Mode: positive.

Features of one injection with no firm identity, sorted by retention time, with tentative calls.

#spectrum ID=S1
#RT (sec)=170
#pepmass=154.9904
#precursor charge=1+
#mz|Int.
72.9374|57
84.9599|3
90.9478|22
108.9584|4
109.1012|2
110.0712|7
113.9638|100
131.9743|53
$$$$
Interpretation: Likely inorganic or metal-containing ion. Confidence 0.80.

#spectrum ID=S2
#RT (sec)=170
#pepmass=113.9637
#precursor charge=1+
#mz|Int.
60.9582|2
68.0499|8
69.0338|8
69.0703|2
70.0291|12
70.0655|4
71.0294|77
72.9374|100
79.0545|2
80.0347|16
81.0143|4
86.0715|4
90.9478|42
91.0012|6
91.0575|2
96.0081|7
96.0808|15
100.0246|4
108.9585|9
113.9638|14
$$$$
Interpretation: Likely iron adduct ion: FeC2H4NO+. This scan alone may not settle the call. Confidence 0.95.

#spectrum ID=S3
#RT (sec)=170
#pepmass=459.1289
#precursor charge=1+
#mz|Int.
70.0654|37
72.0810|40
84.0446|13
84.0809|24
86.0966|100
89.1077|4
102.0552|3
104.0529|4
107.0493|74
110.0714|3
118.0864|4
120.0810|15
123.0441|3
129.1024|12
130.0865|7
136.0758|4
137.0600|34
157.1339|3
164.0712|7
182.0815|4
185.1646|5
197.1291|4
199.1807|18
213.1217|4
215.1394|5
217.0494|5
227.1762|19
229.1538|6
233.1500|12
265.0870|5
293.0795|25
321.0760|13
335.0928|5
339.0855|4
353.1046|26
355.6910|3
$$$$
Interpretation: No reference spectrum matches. No formula scored well. Fragments with one fitting formula: 130.0865 C6H12NO2+, 129.1024 C6H13N2O+, 120.0810 C8H10N+, 107.0493 C7H7O+, 86.0966 C5H12N+, 84.0809 C5H10N+, 84.0446 C4H6NO+, 72.0810 C4H10N+, 70.0654 C4H8N+.

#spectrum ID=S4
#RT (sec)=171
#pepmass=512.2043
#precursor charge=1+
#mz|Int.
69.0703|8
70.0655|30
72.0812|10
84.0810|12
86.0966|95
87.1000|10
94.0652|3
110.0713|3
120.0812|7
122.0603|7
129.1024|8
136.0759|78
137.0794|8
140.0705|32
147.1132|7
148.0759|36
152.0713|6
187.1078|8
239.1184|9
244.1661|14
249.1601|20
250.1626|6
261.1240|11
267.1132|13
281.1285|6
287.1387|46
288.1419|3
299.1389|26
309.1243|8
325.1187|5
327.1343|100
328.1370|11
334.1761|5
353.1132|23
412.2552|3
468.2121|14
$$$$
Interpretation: Best ion formula, uncertain: C26H30N3O8+. This scan alone may not settle the call. Confidence 0.70.
Peak assignments: 69.0703 C5H9+ | 70.0655 C4H8N+ | 72.0812 C4H10N+ | 84.0810 C5H10N+ | 86.0966 C5H12N+ | 120.0812 C8H10N+ | 122.0603 C7H8NO+ | 129.1024 C6H13N2O+ | 136.0759 C8H10NO+ | 140.0705 C7H10NO2+ | 147.1132 C6H15N2O2+ | 148.0759 C9H10NO+ | 152.0713 C8H10NO2+ | 187.1078 C8H15N2O3+ | 239.1184 C15H15N2O+ | 244.1661 C11H22N3O3+ | 249.1601 C14H21N2O2+ | 261.1240 C14H17N2O3+ | 267.1132 C16H15N2O2+ | 281.1285 C17H17N2O2+ | 287.1387 C16H19N2O3+ | 299.1389 C17H19N2O3+ | 309.1243 C18H17N2O3+ | 325.1187 C18H17N2O4+ | 327.1343 C18H19N2O4+ | 334.1761 C17H24N3O4+ | 353.1132 C19H17N2O5+ | 468.2121 C25H30N3O6+

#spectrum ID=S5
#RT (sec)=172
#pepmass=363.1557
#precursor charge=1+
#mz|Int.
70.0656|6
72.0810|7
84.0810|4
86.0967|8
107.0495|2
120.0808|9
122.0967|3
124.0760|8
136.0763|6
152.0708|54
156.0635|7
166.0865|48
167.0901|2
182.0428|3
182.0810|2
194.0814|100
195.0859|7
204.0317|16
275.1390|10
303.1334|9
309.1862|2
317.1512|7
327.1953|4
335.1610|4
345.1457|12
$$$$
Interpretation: Best ion formula, uncertain: C18H23N2O6+. Confidence 0.50.
Peak assignments: 70.0656 C4H8N+ | 72.0810 C4H10N+ | 84.0810 C5H10N+ | 86.0967 C5H12N+ | 120.0808 C8H10N+ | 124.0760 C7H10NO+ | 136.0763 C8H10NO+ | 152.0708 C8H10NO2+ | 166.0865 C9H12NO2+ | 194.0814 C10H12NO3+ | 275.1390 C15H19N2O3+ | 303.1334 C16H19N2O4+ | 317.1512 C17H21N2O4+ | 345.1457 C18H21N2O5+

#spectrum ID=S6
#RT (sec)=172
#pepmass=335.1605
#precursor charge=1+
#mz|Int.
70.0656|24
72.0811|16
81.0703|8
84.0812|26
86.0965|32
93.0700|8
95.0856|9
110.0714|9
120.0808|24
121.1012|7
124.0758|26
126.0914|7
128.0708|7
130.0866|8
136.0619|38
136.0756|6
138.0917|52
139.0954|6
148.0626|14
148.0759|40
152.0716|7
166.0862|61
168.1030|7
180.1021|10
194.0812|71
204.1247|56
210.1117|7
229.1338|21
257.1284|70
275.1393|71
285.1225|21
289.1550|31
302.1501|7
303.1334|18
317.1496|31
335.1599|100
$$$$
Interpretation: Best ion formula, uncertain: C17H23N2O5+. This scan alone may not settle the call. Confidence 0.75.
Peak assignments: 70.0656 C4H8N+ | 72.0811 C4H10N+ | 81.0703 C6H9+ | 84.0812 C5H10N+ | 86.0965 C5H12N+ | 93.0700 C7H9+ | 95.0856 C7H11+ | 120.0808 C8H10N+ | 121.1012 C9H13+ | 124.0758 C7H10NO+ | 126.0914 C7H12NO+ | 128.0708 C6H10NO2+ | 130.0866 C6H12NO2+ | 136.0756 C8H10NO+ | 138.0917 C8H12NO+ | 148.0626 C8H8N2O+• | 148.0759 C9H10NO+ | 152.0716 C8H10NO2+ | 166.0862 C9H12NO2+ | 168.1030 C9H14NO2+ | 180.1021 C10H14NO2+ | 194.0812 C10H12NO3+ | 210.1117 C11H16NO3+ | 229.1338 C14H17N2O+ | 257.1284 C15H17N2O2+ | 275.1393 C15H19N2O3+ | 285.1225 C16H17N2O3+ | 289.1550 C16H21N2O3+ | 303.1334 C16H19N2O4+ | 317.1496 C17H21N2O4+ | 335.1599 precursor

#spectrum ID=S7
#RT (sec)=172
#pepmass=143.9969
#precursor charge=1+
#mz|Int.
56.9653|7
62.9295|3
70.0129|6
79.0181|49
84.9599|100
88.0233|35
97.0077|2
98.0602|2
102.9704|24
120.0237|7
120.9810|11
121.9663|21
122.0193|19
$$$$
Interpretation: Likely inorganic or metal-containing ion. This scan alone may not settle the call. Confidence 0.78.

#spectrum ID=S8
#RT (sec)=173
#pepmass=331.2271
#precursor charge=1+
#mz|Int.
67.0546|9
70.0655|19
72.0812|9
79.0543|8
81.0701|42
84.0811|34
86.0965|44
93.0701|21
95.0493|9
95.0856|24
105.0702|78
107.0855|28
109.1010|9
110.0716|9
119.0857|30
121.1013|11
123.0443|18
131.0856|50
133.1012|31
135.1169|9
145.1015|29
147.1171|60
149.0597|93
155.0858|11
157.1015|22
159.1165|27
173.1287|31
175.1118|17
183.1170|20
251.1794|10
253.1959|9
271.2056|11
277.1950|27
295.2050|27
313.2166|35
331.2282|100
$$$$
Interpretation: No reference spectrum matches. No formula scored well. Precursor loses H2O to 313.2166, 3 H2O to 277.1950, C2H4O2 to 271.2056. Fragments with one fitting formula: 159.1165 C12H15+, 157.1015 C12H13+, 155.0858 C12H11+, 147.1171 C11H15+, 145.1015 C11H13+, 135.1169 C10H15+, 133.1012 C10H13+, 131.0856 C10H11+, 123.0443 C7H7O2+, 121.1013 C9H13+, 119.0857 C9H11+, 110.0716 C5H8N3+, 109.1010 C8H13+, 107.0855 C8H11+, 105.0702 C8H9+, 95.0856 C7H11+, 95.0493 C6H7O+, 93.0701 C7H9+, 86.0965 C5H12N+, 84.0811 C5H10N+, 81.0701 C6H9+, 79.0543 C6H7+, 72.0812 C4H10N+, 70.0655 C4H8N+, 67.0546 C5H7+.
